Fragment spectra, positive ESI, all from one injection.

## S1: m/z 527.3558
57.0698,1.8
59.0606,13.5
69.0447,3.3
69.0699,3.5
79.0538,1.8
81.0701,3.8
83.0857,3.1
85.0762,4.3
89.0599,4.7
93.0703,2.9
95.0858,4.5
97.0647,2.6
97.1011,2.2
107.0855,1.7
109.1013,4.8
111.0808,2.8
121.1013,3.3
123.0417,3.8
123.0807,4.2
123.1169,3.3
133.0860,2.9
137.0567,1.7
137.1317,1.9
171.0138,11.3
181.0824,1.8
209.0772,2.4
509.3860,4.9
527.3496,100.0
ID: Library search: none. No formula scored well. Fragments with one fitting formula: 109.1013 C8H13+, 95.0858 C7H11+, 89.0599 C4H9O2+, 85.0762 C4H9N2+, 59.0606 C2H7N2+. RT 11.6 min.

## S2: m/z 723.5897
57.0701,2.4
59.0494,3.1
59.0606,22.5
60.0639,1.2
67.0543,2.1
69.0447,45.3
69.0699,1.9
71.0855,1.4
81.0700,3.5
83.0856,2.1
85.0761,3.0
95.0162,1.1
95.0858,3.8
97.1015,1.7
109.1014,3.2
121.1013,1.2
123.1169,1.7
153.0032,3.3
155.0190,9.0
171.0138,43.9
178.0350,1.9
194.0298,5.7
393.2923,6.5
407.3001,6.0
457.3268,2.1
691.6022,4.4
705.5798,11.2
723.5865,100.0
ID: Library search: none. No formula scored well. Losses from the precursor: H2O to 705.5798. Fragments with one fitting formula: 109.1014 C8H13+, 95.0858 C7H11+, 81.0700 C6H9+, 69.0447 C3H5N2+, 59.0606 C2H7N2+. RT 11.8 min.

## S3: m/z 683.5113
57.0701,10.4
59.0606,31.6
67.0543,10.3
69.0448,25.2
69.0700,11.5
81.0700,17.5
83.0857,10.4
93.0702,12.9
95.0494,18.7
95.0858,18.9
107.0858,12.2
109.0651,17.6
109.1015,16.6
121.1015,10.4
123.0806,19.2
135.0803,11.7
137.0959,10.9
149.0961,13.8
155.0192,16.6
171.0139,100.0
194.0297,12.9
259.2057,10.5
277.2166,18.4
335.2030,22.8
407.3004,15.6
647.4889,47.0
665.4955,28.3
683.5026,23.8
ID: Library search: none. No formula scored well. Fragments with one fitting formula: 109.0651 C7H9O+, 95.0858 C7H11+, 95.0494 C6H7O+, 69.0448 C3H5N2+, 59.0606 C2H7N2+. RT 12.0 min.

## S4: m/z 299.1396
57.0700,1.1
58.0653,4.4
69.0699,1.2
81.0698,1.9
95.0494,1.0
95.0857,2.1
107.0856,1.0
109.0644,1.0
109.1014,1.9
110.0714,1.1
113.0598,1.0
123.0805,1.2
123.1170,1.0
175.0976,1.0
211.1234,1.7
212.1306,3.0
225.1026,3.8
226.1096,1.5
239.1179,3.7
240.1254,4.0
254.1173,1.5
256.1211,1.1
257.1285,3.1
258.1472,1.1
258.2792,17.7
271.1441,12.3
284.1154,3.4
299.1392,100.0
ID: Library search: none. No formula scored well. Losses from the precursor: CO to 271.1441, C2H2O to 257.1285, C2H4O2 to 239.1179. Fragments with one fitting formula: 109.1014 C8H13+, 95.0857 C7H11+, 81.0698 C6H9+, 69.0699 C5H9+, 58.0653 C3H8N+. RT 11.8 min.

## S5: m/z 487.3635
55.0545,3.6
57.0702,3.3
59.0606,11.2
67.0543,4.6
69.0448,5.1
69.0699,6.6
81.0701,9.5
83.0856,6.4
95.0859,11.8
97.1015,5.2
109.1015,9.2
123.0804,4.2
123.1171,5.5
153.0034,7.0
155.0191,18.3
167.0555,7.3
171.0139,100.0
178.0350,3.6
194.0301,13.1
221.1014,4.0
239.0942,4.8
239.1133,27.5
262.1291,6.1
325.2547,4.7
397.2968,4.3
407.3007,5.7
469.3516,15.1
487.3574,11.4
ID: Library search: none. No formula scored well. Fragments with one fitting formula: 109.1015 C8H13+, 95.0859 C7H11+, 81.0701 C6H9+, 69.0699 C5H9+, 59.0606 C2H7N2+. RT 12.1 min.

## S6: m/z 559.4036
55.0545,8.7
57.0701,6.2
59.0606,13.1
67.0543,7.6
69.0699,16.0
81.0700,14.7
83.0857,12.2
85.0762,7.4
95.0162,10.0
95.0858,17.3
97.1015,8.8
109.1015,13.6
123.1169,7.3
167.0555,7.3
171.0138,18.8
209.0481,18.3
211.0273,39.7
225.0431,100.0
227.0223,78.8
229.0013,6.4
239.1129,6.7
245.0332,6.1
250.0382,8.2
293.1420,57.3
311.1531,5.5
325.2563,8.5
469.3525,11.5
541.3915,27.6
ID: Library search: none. No formula scored well. Fragments with one fitting formula: 109.1015 C8H13+, 95.0858 C7H11+, 81.0700 C6H9+, 69.0699 C5H9+, 59.0606 C2H7N2+. RT 12.0 min.

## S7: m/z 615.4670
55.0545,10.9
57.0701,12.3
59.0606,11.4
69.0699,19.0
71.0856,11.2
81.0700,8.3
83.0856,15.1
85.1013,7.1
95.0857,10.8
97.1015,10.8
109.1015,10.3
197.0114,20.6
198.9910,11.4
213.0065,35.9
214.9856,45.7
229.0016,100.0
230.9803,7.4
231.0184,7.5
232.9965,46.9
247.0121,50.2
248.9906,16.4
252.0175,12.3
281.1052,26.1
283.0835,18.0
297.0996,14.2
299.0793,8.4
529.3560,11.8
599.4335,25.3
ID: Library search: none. No formula scored well. Fragments with one fitting formula: 83.0856 C6H11+, 71.0856 C5H11+, 69.0699 C5H9+, 59.0606 C2H7N2+, 57.0701 C4H9+. RT 11.9 min.

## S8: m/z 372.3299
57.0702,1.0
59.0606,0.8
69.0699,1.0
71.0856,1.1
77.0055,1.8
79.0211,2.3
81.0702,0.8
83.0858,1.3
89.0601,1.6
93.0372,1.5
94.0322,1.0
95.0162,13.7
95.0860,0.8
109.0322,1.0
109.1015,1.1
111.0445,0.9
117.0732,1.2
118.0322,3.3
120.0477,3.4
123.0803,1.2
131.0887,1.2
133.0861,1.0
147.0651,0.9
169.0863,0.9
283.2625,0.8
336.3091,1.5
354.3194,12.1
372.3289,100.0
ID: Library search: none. No formula scored well. Losses from the precursor: H2O to 354.3194, 2 H2O to 336.3091. Fragments with one fitting formula: 109.1015 C8H13+, 89.0601 C4H9O2+, 83.0858 C6H11+, 71.0856 C5H11+, 69.0699 C5H9+. RT 11.7 min.

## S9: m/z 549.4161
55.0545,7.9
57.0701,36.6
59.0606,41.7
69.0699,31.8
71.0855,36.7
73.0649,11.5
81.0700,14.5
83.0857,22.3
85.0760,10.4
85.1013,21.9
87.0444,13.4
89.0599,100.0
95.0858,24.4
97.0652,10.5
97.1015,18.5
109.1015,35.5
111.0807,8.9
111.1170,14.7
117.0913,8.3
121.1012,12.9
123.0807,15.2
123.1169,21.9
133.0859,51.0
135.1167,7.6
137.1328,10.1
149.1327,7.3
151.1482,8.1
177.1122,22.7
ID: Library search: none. No formula scored well. Fragments with one fitting formula: 133.0859 C6H13O3+, 89.0599 C4H9O2+, 71.0855 C5H11+, 59.0606 C2H7N2+, 57.0701 C4H9+. RT 12.1 min.

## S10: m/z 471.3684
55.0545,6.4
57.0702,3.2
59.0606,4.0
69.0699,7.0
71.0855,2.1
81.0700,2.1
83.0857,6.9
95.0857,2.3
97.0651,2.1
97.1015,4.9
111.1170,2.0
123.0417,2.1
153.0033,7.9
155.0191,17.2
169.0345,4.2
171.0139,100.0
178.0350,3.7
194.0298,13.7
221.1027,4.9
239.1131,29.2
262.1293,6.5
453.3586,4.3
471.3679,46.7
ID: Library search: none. No formula scored well. Fragments with one fitting formula: 83.0857 C6H11+, 69.0699 C5H9+, 55.0545 C4H7+. RT 12.1 min.

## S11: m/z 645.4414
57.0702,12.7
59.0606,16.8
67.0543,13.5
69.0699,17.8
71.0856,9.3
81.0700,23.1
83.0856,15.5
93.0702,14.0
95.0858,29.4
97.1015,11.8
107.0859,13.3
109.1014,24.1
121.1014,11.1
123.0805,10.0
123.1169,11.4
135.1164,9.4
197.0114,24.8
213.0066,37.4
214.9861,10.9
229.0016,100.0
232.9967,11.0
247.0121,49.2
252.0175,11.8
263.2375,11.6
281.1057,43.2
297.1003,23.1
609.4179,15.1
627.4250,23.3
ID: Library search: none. No formula scored well. Fragments with one fitting formula: 109.1014 C8H13+, 95.0858 C7H11+, 81.0700 C6H9+, 69.0699 C5H9+, 59.0606 C2H7N2+. RT 11.5 min.

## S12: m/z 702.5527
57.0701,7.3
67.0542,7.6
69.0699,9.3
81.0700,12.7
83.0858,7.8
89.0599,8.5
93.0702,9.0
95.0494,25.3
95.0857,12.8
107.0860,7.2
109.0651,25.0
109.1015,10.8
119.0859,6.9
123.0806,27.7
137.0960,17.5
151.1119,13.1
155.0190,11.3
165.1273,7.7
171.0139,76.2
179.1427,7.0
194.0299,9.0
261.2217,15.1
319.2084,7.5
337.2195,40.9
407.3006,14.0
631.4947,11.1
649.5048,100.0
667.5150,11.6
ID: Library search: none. No formula scored well. Losses from the precursor: H2O + NH3 to 667.5150. Fragments with one fitting formula: 151.1119 C10H15O+, 137.0960 C9H13O+, 109.0651 C7H9O+, 95.0857 C7H11+, 95.0494 C6H7O+. RT 11.9 min.

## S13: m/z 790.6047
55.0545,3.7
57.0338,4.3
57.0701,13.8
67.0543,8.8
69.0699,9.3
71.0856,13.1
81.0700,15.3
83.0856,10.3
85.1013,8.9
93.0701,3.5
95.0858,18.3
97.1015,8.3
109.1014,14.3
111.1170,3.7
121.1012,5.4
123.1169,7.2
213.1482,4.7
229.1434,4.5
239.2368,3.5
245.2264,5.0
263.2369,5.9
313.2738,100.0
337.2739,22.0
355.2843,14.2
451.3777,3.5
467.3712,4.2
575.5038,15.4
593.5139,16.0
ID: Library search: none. No formula scored well. Fragments with one fitting formula: 109.1014 C8H13+, 95.0858 C7H11+, 81.0700 C6H9+, 71.0856 C5H11+, 57.0701 C4H9+. RT 11.5 min.

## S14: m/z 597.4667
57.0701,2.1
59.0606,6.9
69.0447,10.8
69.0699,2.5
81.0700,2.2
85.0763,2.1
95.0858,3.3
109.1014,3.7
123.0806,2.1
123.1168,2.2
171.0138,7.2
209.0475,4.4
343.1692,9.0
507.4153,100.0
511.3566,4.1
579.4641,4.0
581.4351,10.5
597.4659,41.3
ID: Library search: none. Candidate ion formulas, none certain: C34H65N2O4S+, score 0.21. Fragments with one fitting formula: 69.0447 C3H5N2+, 59.0606 C2H7N2+. RT 11.9 min.

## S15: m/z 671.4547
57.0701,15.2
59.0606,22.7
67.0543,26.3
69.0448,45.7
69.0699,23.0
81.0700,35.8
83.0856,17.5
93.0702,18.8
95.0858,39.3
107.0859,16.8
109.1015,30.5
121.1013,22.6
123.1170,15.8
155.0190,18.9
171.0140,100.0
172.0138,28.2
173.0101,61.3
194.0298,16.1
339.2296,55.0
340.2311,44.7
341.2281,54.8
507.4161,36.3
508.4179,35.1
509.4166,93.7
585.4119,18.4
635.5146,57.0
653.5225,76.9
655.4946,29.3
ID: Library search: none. No formula scored well. Fragments with one fitting formula: 109.1015 C8H13+, 95.0858 C7H11+, 81.0700 C6H9+, 69.0448 C3H5N2+, 67.0543 C5H7+. RT 11.7 min.

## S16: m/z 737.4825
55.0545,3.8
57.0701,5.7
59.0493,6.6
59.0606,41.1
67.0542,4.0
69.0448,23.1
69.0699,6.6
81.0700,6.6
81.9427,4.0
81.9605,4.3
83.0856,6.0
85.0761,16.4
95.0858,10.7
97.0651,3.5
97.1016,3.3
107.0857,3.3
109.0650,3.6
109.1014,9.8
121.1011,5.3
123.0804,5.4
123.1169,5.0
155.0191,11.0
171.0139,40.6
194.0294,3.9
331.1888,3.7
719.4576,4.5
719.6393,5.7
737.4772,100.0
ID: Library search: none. No formula scored well. Fragments with one fitting formula: 109.1014 C8H13+, 95.0858 C7H11+, 85.0761 C4H9N2+, 69.0448 C3H5N2+, 59.0606 C2H7N2+. RT 11.6 min.

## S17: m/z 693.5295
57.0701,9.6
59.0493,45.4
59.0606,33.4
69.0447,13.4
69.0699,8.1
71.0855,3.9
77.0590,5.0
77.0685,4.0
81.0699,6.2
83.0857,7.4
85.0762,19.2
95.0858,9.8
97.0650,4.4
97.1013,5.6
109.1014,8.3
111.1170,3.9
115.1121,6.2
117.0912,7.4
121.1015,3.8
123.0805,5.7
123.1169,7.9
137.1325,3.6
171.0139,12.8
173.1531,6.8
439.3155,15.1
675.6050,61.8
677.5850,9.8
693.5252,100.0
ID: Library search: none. No formula scored well. Fragments with one fitting formula: 95.0858 C7H11+, 85.0762 C4H9N2+, 69.0447 C3H5N2+, 59.0606 C2H7N2+, 59.0493 C3H7O+. RT 11.9 min.

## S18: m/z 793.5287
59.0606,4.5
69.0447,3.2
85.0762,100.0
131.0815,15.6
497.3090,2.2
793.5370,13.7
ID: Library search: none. No formula scored well. Fragments with one fitting formula: 131.0815 C5H11N2O2+, 85.0762 C4H9N2+. RT 11.9 min.

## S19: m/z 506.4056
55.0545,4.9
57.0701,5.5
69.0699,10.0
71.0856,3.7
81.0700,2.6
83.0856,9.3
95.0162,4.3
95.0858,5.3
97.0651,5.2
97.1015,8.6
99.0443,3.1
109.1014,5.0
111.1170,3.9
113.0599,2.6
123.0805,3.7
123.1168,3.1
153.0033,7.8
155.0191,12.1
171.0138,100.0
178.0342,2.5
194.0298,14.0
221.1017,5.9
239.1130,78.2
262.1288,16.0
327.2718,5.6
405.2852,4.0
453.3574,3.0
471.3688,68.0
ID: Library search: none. No formula scored well. Losses from the precursor: H2O + NH3 to 471.3688. Fragments with one fitting formula: 97.1015 C7H13+, 95.0858 C7H11+, 83.0856 C6H11+, 69.0699 C5H9+, 57.0701 C4H9+. RT 11.8 min.

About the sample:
MS platform: Q Exactive
Study design: An interlaboratory ring trial of non-targeted LC-MS/MS for dissolved organic matter. Seawater DOM extract was mixed with different proportions of Synechococcus algal extract and compared with an algae-only sample and a process blank with standards.
Run details: run type: pooled QC; method: positive mode, Q Exactive, MS2 DDA
Project: DOM LCMS Interlab Ring Trial - Lab 2
